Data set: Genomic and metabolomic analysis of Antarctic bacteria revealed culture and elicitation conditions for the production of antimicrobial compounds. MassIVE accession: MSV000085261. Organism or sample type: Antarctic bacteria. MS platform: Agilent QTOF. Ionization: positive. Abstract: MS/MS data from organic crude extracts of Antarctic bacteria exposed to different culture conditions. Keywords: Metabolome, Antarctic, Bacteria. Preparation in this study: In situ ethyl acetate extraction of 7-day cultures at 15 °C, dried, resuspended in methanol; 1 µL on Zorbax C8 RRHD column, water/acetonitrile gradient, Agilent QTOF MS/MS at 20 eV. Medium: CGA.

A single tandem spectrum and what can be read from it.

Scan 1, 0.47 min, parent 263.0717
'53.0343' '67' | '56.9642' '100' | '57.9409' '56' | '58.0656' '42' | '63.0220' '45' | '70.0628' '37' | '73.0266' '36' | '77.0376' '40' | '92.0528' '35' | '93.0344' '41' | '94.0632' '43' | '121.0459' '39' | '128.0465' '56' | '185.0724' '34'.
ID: Fragments with one fitting formula: 73.0266 C3H5O2+, 58.0656 C3H8N+.
